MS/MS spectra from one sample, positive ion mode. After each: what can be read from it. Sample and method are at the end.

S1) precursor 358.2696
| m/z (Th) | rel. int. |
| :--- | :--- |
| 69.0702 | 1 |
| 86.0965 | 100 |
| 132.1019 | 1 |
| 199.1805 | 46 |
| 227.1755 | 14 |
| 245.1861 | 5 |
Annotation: C18H36N3O4+; most likely C18H35N3O4 as [M+H]+. No structure assigned. Estimated probability 0.99. Retention 228 s.
Peak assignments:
  m/z 86.0965 C5H12N+
  m/z 199.1805 C11H23N2O+
  m/z 227.1755 C12H23N2O2+
  m/z 245.1861 C12H25N2O3+
Structure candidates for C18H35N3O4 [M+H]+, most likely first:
  Leu-leu-leu, CC(C)CC(N)C(=O)NC(CC(C)C)C(=O)NC(CC(C)C)C(=O)O, p=15%
  Ile-Ile-Ile, CCC(C)C(N)C(=O)NC(C(=O)NC(C(=O)O)C(C)CC)C(C)CC, p=4%
  other, p=81%

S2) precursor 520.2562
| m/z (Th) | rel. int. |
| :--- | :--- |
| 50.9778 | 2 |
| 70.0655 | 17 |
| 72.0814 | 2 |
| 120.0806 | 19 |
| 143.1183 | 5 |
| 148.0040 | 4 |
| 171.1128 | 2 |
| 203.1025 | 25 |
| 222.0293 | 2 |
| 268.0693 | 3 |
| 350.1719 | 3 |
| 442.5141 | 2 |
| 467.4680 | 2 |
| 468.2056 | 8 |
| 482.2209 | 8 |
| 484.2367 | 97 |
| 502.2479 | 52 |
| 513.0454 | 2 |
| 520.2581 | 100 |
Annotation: Low-mass fragments fit 143.1183 C7H15N2O+, 120.0806 C8H10N+, 70.0655 C4H8N+. Formula: undetermined. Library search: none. Retention 218 s.

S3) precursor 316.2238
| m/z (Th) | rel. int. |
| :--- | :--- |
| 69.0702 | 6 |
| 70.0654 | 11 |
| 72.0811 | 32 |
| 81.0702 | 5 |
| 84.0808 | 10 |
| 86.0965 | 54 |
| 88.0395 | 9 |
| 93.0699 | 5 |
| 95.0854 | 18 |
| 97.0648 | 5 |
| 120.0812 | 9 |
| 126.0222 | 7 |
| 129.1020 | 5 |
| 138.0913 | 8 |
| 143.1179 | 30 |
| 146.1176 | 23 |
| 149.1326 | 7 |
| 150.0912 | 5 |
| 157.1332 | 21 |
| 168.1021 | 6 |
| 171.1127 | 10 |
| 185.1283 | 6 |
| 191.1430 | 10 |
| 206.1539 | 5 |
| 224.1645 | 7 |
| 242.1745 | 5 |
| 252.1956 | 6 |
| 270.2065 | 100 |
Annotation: C15H30N3O4+; most likely C15H29N3O4 as [M+H]+. No structure assigned. A better scan would help confirm this. Estimated probability 0.72. Retention 224 s.
Peak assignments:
  m/z 69.0702 C5H9+
  m/z 70.0654 C4H8N+
  m/z 72.0811 C4H10N+
  m/z 81.0702 C6H9+
  m/z 84.0808 C5H10N+
  m/z 86.0965 C5H12N+
  m/z 88.0395 C3H6NO2+
  m/z 93.0699 C7H9+
  m/z 95.0854 C7H11+
  m/z 97.0648 C6H9O+
  m/z 120.0812 C8H10N+
  m/z 129.1020 C6H13N2O+
  m/z 138.0913 C8H12NO+
  m/z 143.1179 C7H15N2O+
  m/z 146.1176 C7H16NO2+
  m/z 149.1326 C11H17+
  m/z 150.0912 C9H12NO+
  m/z 157.1332 C8H17N2O+
  m/z 168.1021 C9H14NO2+
  m/z 171.1127 C8H15N2O2+
  m/z 185.1283 C9H17N2O2+
  m/z 191.1430 C13H19O+
  m/z 206.1539 C13H20NO+
  m/z 224.1645 C13H22NO2+ (loss of C2H8N2O2)
  m/z 242.1745 C13H24NO3+ (loss of C2H6N2O)
Structure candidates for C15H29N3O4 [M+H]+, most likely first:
  Ala-Ile-Ile, CCC(C)C(NC(=O)C(NC(=O)C(C)N)C(C)CC)C(=O)O, p=6%
  Ala-Ile-Leu, CCC(C)C(NC(=O)C(C)N)C(=O)NC(CC(C)C)C(=O)O, p=4%
  Ala-Leu-Ile, CCC(C)C(NC(=O)C(CC(C)C)NC(=O)C(C)N)C(=O)O, p=3%
  other, p=87%

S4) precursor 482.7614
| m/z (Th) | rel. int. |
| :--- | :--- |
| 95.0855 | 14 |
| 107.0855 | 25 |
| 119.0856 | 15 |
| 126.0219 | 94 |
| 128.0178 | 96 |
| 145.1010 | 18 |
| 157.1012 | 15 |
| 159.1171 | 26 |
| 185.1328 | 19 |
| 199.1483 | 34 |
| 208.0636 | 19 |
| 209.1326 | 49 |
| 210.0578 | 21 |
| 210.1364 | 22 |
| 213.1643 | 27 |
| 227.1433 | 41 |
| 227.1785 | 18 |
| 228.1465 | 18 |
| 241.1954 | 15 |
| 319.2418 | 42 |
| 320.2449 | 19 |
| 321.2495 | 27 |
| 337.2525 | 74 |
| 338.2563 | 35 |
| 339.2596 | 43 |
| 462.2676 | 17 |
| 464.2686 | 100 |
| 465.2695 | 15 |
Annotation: Low-mass fragments fit 159.1171 C12H15+, 157.1012 C12H13+, 145.1010 C11H13+, 119.0856 C9H11+, 107.0855 C8H11+, 95.0855 C7H11+. Formula: undetermined. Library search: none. Retention 220 s.

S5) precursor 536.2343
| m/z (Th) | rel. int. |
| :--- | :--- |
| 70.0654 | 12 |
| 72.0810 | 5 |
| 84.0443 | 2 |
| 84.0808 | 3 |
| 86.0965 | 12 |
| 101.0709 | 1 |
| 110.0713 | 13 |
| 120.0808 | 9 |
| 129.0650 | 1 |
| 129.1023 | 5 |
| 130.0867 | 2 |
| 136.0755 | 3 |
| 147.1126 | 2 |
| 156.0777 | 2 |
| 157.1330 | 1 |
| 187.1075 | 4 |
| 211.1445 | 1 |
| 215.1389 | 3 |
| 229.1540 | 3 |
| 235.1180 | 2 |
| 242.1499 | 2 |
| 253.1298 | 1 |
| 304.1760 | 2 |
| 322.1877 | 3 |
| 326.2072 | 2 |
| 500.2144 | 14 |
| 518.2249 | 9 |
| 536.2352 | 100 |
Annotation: Mass differences fit H2O to 518.2249. Low-mass fragments fit 147.1126 C6H15N2O2+, 136.0755 C8H10NO+, 130.0867 C6H12NO2+, 129.1023 C6H13N2O+, 120.0808 C8H10N+, 110.0713 C5H8N3+, 101.0709 C4H9N2O+, 86.0965 C5H12N+, 84.0808 C5H10N+, 84.0443 C4H6NO+, 72.0810 C4H10N+, 70.0654 C4H8N+. Ranked ion formulas (unconfirmed): C24H34N5O9+, score 0.11. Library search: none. Retention 221 s.

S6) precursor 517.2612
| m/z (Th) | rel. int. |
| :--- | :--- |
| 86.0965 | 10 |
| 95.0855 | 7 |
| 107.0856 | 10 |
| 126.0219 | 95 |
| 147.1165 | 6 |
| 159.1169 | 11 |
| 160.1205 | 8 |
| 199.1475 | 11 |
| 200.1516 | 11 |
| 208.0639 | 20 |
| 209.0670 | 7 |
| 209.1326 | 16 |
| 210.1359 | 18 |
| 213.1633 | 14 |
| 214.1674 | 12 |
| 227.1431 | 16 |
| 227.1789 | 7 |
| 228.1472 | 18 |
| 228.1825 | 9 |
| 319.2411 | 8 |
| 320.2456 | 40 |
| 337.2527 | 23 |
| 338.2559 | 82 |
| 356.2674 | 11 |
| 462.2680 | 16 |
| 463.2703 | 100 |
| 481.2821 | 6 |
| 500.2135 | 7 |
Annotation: Best ion formula, uncertain: C21H37N6O9+. The call may need more than this one scan. Estimated probability 0.66. Retention 220 s.
Peak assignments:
  m/z 86.0965 C5H12N+
  m/z 95.0855 C7H11+
  m/z 107.0856 C8H11+
  m/z 147.1165 C11H15+
  m/z 159.1169 C12H15+
  m/z 199.1475 C15H19+
  m/z 208.0639 C13H8N2O+•
  m/z 209.1326 C16H17+
  m/z 213.1633 C16H21+
  m/z 227.1431 C16H19O+
  m/z 227.1789 C17H23+
  m/z 228.1825 C10H22N5O+
  m/z 338.2559 C17H32N5O2+

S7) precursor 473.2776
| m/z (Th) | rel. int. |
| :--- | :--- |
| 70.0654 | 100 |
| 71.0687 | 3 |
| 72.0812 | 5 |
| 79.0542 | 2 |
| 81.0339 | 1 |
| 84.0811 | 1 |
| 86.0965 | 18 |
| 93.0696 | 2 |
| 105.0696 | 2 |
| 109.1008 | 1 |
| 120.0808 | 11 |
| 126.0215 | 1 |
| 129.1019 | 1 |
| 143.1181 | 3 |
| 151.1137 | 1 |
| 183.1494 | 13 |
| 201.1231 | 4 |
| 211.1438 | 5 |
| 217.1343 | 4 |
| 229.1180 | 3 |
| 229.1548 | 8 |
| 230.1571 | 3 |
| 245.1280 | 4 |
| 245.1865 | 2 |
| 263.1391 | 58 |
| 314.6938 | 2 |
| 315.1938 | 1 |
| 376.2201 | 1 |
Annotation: Low-mass fragments fit 120.0808 C8H10N+, 86.0965 C5H12N+, 70.0654 C4H8N+. Formula: undetermined. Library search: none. Retention 235 s.

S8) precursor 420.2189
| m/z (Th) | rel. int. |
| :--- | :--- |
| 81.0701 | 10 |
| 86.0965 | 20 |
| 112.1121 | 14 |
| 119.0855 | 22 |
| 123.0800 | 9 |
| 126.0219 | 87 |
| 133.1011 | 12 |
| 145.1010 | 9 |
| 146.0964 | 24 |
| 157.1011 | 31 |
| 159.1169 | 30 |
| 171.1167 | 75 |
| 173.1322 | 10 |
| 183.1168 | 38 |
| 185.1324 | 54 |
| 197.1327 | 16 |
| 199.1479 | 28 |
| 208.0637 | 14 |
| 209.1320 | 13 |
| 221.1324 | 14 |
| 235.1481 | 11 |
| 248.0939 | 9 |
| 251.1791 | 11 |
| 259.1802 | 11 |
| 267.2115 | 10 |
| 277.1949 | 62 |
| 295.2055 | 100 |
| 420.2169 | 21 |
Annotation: Low-mass fragments fit 173.1322 C13H17+, 171.1167 C13H15+, 159.1169 C12H15+, 157.1011 C12H13+, 146.0964 C10H12N+, 145.1010 C11H13+, 123.0800 C8H11O+, 119.0855 C9H11+, 112.1121 C7H14N+, 86.0965 C5H12N+, 81.0701 C6H9+. Formula: undetermined. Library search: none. Retention 224 s.

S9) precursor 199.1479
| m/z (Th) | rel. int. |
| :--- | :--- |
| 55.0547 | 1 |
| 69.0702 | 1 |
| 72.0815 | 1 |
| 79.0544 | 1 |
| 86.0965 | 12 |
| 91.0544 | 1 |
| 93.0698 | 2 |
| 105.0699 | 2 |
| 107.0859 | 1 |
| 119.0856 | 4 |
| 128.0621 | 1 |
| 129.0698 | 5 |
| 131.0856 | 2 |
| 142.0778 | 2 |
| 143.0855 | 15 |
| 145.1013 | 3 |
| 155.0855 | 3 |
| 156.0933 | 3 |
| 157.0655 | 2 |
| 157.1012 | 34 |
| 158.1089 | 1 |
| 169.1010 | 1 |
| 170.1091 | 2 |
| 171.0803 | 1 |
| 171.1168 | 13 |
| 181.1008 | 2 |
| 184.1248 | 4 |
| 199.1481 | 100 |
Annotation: Mass differences fit C2H4 to 171.1168, C3H6 to 157.1012, C4H8 to 143.0855. Low-mass fragments fit 171.1168 C13H15+, 157.1012 C12H13+, 155.0855 C12H11+, 145.1013 C11H13+, 143.0855 C11H11+, 129.0698 C10H9+, 119.0856 C9H11+, 105.0699 C8H9+. Formula: undetermined. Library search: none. Retention 229 s.

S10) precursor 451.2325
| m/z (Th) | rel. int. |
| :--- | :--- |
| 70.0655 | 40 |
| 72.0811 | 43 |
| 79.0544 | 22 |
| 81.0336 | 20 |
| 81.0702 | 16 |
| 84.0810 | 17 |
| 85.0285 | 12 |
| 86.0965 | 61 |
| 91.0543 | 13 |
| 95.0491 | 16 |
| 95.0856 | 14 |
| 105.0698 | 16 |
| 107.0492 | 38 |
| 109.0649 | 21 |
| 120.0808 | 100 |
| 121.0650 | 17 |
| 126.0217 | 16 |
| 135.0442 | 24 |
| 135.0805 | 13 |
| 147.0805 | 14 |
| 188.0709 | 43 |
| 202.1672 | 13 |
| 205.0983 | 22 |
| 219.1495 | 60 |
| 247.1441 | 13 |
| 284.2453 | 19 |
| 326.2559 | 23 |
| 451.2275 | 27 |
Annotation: Low-mass fragments fit 135.0805 C9H11O+, 121.0650 C8H9O+, 120.0808 C8H10N+, 109.0649 C7H9O+, 107.0492 C7H7O+, 105.0698 C8H9+, 95.0856 C7H11+, 95.0491 C6H7O+, 91.0543 C7H7+, 86.0965 C5H12N+, 85.0285 C4H5O2+, 84.0810 C5H10N+, 81.0702 C6H9+, 81.0336 C5H5O+, 79.0544 C6H7+, 72.0811 C4H10N+, 70.0655 C4H8N+. Formula: undetermined. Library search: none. Retention 241 s.

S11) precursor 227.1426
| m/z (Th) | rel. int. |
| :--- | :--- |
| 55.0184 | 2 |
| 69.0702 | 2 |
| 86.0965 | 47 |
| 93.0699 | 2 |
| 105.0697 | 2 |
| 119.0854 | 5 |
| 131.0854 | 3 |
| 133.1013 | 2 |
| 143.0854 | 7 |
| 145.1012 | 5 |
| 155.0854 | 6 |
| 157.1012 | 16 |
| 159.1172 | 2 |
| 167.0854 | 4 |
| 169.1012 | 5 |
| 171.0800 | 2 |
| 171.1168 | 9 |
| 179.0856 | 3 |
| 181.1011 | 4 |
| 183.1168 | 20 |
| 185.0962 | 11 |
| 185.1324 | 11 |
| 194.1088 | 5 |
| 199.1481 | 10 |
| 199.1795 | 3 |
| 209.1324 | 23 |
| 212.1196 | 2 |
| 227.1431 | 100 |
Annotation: Mass differences fit H2O to 209.1324, CO to 199.1481, C2H2O to 185.1324, C3H6 to 185.0962. Low-mass fragments fit 171.1168 C13H15+, 171.0800 C12H11O+, 169.1012 C13H13+, 157.1012 C12H13+, 155.0854 C12H11+, 145.1012 C11H13+, 143.0854 C11H11+, 119.0854 C9H11+. Formula: undetermined. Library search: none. Retention 224 s.

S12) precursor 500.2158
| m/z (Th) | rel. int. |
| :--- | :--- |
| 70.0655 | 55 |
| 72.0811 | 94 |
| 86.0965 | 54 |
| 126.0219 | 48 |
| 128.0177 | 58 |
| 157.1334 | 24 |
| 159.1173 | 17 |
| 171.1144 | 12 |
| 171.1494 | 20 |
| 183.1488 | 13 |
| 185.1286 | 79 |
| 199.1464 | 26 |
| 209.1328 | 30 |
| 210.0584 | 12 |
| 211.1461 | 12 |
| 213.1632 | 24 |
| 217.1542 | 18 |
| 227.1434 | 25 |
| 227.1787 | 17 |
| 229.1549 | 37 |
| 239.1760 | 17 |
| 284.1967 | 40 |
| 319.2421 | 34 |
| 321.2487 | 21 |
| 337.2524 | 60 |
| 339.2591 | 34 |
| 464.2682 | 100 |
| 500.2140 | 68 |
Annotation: Low-mass fragments fit 171.1494 C9H19N2O+, 159.1173 C12H15+, 157.1334 C8H17N2O+, 86.0965 C5H12N+, 72.0811 C4H10N+, 70.0655 C4H8N+. Formula: undetermined. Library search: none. Retention 222 s.

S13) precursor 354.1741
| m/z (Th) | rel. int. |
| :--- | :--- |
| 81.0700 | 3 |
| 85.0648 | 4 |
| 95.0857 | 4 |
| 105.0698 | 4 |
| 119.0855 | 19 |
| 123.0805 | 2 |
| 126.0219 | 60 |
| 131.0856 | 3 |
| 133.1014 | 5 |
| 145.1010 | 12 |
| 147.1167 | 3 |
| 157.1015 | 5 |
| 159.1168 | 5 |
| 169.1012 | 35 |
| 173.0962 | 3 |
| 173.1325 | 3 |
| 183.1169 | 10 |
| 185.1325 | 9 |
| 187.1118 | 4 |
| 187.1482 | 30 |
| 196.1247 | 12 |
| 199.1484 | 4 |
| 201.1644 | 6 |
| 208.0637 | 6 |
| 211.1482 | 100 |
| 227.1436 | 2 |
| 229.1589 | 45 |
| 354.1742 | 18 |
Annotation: Ranked ion formulas (unconfirmed): C18H28NO4S+, score 0.67. Top candidate: [M+H]+ of C18H27NO4S. Under C18H28NO4S+: fragments: 229.1589 C16H21O+, 211.1482 C16H19+, 208.0637 C7H14NO4S+, 201.1644 C15H21+, 187.1482 C14H19+, 185.1325 C14H17+, 183.1169 C14H15+, 169.1012 C13H13+, 159.1168 C12H15+, 157.1015 C12H13+, 145.1010 C11H13+, 126.0219 C2H8NO3S+, 119.0855 C9H11+, 95.0857 C7H11+. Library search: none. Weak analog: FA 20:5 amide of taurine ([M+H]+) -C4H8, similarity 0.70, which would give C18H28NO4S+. Retention 216 s.

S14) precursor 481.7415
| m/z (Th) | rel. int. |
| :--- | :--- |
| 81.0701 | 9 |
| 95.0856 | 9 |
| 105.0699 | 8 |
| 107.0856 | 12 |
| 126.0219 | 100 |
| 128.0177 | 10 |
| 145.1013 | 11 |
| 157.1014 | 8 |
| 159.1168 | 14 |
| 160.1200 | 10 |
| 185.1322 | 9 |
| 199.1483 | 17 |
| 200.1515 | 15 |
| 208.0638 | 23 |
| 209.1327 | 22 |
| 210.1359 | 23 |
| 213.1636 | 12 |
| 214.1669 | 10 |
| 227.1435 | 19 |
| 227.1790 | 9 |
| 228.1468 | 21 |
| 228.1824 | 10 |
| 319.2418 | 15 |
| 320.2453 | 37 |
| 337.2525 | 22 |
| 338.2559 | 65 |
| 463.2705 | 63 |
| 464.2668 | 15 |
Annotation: Low-mass fragments fit 159.1168 C12H15+, 157.1014 C12H13+, 145.1013 C11H13+, 107.0856 C8H11+, 105.0699 C8H9+, 95.0856 C7H11+, 81.0701 C6H9+. Formula: undetermined. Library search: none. Retention 221 s.

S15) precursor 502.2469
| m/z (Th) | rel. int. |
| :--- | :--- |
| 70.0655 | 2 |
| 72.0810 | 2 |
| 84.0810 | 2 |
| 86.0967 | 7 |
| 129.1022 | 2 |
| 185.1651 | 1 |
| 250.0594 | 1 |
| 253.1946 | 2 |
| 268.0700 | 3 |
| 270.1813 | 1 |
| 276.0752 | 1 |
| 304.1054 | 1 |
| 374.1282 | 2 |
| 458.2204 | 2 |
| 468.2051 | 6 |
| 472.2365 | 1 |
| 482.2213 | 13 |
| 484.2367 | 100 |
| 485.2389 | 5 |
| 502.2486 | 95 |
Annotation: Mass differences fit H2O to 484.2367. Low-mass fragments fit 86.0967 C5H12N+. Ranked ion formulas (unconfirmed): C27H37ClN3O4+, score 0.26. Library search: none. Retention 219 s.

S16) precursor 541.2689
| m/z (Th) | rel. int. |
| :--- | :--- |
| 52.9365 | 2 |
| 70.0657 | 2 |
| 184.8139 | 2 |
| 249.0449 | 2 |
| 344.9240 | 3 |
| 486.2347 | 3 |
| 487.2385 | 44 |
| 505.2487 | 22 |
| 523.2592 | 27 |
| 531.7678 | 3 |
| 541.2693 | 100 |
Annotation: Mass differences fit H2O to 523.2592, 2 H2O to 505.2487. Ranked ion formulas (unconfirmed): C33H37N2O5+, score 0.35; C25H41N4O7S+, score 0.09. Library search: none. Retention 218 s.

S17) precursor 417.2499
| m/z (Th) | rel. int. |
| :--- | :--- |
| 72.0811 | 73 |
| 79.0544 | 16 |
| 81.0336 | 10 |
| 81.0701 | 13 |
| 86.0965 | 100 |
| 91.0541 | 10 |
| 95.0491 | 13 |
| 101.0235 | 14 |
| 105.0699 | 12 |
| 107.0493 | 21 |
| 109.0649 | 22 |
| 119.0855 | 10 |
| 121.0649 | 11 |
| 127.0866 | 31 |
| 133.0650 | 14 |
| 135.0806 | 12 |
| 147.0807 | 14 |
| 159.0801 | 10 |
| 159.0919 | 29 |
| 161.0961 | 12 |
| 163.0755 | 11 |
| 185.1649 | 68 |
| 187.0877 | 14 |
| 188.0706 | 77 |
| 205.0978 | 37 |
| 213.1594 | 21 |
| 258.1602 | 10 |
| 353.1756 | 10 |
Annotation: C22H33N4O4+; most likely C22H32N4O4 as [M+H]+. No structure assigned. Estimated probability 0.74. Retention 233 s.
Peak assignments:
  m/z 72.0811 C4H10N+
  m/z 79.0544 C6H7+
  m/z 81.0336 C5H5O+
  m/z 81.0701 C6H9+
  m/z 86.0965 C5H12N+
  m/z 91.0541 C7H7+
  m/z 95.0491 C6H7O+
  m/z 101.0235 C4H5O3+
  m/z 105.0699 C8H9+
  m/z 107.0493 C7H7O+
  m/z 109.0649 C7H9O+
  m/z 119.0855 C9H11+
  m/z 121.0649 C8H9O+
  m/z 127.0866 C6H11N2O+
  m/z 133.0650 C9H9O+
  m/z 135.0806 C9H11O+
  m/z 147.0807 C10H11O+
  m/z 159.0801 C11H11O+
  m/z 159.0919 C10H11N2+
  m/z 161.0961 C11H13O+
  m/z 163.0755 C10H11O2+
  m/z 185.1649 C10H21N2O+
  m/z 188.0706 C11H10NO2+
  m/z 205.0978 C11H13N2O2+
  m/z 213.1594 C11H21N2O2+
  m/z 258.1602 C15H20N3O+
Structure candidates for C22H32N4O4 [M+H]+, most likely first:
  CCC(C)C(NC(=O)C(N)C(C)C)C(=O)NC(Cc1c[nH]c2ccccc12)C(=O)O, p=17%
  CCC(C)C(N)C(=O)NC(C(=O)NC(Cc1c[nH]c2ccccc12)C(=O)O)C(C)C, p=9%
  CC(C)CC(NC(=O)C(N)C(C)C)C(=O)NC(Cc1c[nH]c2ccccc12)C(=O)O, p=8%
  CCCC(NC(=O)C(N)C(C)CC)C(=O)NC(Cc1c[nH]c2ccccc12)C(=O)O (in silico), p=5%
  other, p=61%

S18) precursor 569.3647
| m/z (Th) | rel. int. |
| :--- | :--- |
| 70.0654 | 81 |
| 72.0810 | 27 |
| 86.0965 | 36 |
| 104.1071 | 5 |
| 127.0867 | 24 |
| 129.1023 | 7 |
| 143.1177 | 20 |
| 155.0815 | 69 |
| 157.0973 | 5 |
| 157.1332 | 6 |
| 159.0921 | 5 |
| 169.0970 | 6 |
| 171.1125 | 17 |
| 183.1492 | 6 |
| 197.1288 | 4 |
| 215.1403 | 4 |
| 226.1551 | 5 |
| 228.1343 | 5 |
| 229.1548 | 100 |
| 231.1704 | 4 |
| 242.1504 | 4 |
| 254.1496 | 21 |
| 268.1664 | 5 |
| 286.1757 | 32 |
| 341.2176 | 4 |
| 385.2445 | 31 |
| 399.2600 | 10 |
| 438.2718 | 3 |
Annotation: Low-mass fragments fit 171.1125 C8H15N2O2+, 169.0970 C8H13N2O2+, 159.0921 C10H11N2+, 157.1332 C8H17N2O+, 155.0815 C7H11N2O2+, 143.1177 C7H15N2O+, 129.1023 C6H13N2O+, 127.0867 C6H11N2O+, 86.0965 C5H12N+, 72.0810 C4H10N+, 70.0654 C4H8N+. Formula: undetermined. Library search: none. Retention 227 s.

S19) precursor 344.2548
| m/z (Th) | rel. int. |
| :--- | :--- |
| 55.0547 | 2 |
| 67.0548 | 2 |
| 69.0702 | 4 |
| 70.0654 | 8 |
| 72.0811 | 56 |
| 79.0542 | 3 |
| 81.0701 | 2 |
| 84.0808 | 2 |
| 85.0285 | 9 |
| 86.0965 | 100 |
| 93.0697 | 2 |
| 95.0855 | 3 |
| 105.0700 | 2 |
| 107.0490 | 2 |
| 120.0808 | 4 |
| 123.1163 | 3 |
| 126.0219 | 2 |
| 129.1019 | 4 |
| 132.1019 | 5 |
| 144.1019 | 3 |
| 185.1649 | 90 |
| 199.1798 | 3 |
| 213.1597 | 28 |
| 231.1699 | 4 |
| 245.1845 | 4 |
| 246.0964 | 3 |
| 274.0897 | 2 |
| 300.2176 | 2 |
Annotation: [M+H]+ of C17H33N3O4; a weak lead is Val-Leu-Ile, CCC(C)C(NC(=O)C(CC(C)C)NC(=O)C(N)C(C)C)C(=O)O or something close to it. Estimated probability 0.51. Retention 225 s.
Peak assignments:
  m/z 70.0654 C4H8N+
  m/z 72.0811 C4H10N+
  m/z 85.0285 C4H5O2+
  m/z 86.0965 C5H12N+
  m/z 132.1019 C6H14NO2+
  m/z 185.1649 C10H21N2O+
  m/z 213.1597 C11H21N2O2+
  m/z 231.1699 C11H23N2O3+
Structure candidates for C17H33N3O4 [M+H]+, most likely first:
  Val-Ile-Ile, CCC(C)C(NC(=O)C(NC(=O)C(N)C(C)C)C(C)CC)C(=O)O, p=6%
  Val-Ile-Leu, CCC(C)C(NC(=O)C(N)C(C)C)C(=O)NC(CC(C)C)C(=O)O, p=4%
  Val-Leu-Ile, CCC(C)C(NC(=O)C(CC(C)C)NC(=O)C(N)C(C)C)C(=O)O, p=3%
  other, p=87%

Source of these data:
Source given for the study: environmental samples
Instrument: Q Exactive
Study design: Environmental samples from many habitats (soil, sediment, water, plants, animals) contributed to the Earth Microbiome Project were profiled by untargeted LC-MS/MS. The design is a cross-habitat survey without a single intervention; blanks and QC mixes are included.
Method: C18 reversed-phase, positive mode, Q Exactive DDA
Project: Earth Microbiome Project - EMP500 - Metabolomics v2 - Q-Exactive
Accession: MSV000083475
